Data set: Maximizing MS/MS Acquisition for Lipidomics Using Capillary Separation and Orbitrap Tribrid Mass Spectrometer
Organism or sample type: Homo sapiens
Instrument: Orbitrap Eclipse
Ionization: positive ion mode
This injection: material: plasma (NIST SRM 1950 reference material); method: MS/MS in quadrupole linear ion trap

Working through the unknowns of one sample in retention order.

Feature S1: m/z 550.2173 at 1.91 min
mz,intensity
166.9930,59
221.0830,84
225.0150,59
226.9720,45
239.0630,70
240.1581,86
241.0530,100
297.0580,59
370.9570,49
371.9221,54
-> No confident formula. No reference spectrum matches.

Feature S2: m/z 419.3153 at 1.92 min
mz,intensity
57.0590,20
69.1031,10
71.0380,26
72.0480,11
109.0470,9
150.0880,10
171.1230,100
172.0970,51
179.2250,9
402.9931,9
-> No confident formula. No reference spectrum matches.

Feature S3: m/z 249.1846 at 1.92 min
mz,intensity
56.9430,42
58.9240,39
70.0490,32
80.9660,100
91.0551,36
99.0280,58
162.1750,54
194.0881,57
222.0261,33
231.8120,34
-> No confident formula. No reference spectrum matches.

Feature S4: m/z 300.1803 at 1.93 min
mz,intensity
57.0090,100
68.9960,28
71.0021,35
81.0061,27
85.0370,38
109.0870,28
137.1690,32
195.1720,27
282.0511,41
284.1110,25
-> No confident formula. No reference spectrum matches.

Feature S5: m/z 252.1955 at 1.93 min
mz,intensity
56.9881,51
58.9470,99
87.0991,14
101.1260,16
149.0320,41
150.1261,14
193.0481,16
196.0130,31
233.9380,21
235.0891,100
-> Tentative composition C15H26NO2+. Much of the strong signal is not assigned to this ion.

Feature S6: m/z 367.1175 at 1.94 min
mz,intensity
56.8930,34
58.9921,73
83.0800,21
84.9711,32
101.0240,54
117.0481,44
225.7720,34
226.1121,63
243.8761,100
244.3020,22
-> No confident formula. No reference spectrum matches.

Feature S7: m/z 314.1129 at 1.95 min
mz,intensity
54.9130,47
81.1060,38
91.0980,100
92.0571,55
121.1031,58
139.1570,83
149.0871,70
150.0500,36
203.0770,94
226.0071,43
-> No confident formula. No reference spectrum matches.

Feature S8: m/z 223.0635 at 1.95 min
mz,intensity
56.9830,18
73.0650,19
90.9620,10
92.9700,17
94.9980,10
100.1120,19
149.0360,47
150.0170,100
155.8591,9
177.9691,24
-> No confident formula. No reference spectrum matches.

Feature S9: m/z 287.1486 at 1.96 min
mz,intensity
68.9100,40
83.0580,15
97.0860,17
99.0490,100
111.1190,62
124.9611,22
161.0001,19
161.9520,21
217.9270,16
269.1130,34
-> No confident formula. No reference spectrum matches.

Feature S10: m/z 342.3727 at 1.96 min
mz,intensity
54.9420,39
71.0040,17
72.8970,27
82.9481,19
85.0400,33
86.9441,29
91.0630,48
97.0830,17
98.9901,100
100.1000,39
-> No confident formula. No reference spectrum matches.

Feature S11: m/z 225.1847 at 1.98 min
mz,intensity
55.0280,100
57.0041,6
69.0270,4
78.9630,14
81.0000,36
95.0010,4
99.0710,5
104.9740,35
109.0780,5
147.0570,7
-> Ion formula C14H25O2+; adduct and structure open. This scan alone may not settle the call. Much of the strong signal is not assigned to this ion.

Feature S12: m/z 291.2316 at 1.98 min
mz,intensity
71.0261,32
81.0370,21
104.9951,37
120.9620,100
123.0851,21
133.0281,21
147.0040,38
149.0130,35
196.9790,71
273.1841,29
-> No confident formula. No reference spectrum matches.

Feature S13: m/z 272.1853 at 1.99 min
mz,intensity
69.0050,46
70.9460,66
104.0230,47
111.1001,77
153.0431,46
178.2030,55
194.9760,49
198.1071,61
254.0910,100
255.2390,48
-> No confident formula. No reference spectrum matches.

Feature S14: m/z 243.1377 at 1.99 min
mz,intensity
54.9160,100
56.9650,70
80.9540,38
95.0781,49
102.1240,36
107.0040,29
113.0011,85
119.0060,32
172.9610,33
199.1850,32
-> No confident formula. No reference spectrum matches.

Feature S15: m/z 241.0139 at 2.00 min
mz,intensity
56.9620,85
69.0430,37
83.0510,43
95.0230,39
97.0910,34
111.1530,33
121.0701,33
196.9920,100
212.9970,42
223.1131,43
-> No confident formula. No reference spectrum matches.

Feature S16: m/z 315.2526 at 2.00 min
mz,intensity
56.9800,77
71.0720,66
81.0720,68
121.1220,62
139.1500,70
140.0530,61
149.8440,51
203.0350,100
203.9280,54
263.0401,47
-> No confident formula. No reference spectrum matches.

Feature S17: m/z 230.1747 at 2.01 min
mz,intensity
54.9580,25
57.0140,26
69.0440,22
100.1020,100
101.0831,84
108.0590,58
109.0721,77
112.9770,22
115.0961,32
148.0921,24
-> Tentative composition C12H24NO3+.

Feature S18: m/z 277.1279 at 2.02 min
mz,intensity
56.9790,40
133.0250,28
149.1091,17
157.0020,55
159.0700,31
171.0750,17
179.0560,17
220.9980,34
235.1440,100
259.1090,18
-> No confident formula. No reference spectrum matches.

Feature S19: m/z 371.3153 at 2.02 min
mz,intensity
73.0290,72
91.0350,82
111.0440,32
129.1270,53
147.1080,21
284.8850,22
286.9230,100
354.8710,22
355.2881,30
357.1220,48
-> Tentative composition C22H43O4+. Much of the strong signal is not assigned to this ion.

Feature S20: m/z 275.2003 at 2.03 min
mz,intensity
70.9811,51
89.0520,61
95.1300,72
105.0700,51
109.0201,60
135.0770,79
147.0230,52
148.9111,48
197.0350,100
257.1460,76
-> No confident formula. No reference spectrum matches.

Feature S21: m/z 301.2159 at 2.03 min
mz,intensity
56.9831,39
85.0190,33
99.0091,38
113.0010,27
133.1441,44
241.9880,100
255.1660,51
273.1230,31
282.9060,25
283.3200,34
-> No confident formula. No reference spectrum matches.

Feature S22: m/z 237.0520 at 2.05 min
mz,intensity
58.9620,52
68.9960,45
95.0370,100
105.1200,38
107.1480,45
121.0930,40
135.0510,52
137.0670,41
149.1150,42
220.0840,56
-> No confident formula. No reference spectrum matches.

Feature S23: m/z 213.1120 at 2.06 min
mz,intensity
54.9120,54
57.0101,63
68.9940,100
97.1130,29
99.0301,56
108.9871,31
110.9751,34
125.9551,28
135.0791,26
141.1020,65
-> No confident formula. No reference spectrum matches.

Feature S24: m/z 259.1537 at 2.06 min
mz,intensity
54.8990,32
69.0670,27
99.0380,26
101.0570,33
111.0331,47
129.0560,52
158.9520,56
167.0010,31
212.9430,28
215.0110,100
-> No confident formula. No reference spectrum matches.

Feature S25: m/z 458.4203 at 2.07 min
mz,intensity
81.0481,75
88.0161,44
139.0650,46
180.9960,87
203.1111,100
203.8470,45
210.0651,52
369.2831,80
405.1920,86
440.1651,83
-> Tentative composition C27H56NO4+. Much of the strong signal is not assigned to this ion.

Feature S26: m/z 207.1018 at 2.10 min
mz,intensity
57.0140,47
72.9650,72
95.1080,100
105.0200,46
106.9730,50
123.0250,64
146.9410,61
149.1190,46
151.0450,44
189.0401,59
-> Tentative composition C12H15O3+. Another ion of the same compound would help confirm this. Much of the strong signal is not assigned to this ion.

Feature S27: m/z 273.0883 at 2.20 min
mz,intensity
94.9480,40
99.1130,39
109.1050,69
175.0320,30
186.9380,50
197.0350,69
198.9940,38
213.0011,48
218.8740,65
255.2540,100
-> No confident formula. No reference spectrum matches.

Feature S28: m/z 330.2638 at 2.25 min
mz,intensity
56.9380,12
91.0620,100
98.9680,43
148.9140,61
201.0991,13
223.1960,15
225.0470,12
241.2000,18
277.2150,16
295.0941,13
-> Ion formula C18H36NO4+; adduct and structure open. Much of the strong signal is not assigned to this ion.

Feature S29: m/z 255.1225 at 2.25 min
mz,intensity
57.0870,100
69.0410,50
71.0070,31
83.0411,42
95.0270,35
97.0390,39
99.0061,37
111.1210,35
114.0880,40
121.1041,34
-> No confident formula. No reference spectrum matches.

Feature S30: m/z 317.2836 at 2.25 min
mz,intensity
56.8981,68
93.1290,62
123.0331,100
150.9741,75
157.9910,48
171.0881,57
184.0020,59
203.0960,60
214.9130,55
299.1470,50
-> No confident formula. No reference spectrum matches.

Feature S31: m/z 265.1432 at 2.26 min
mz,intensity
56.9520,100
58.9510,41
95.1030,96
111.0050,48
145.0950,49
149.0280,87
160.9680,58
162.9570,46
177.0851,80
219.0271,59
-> Tentative composition C15H21O4+. Much of the strong signal is not assigned to this ion.

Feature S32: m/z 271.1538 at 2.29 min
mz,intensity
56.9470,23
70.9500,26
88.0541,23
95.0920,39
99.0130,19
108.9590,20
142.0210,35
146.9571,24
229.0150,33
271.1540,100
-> Tentative composition C14H23O5+. Another ion of the same compound would help confirm this. Much of the strong signal is not assigned to this ion.

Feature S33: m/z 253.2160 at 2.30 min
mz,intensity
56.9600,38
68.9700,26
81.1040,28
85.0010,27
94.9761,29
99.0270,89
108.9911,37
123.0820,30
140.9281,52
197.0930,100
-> No confident formula. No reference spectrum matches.

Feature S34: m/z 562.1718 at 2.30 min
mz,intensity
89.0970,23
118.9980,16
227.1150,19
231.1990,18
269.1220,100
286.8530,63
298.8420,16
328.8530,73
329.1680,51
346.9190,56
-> No confident formula. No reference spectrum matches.
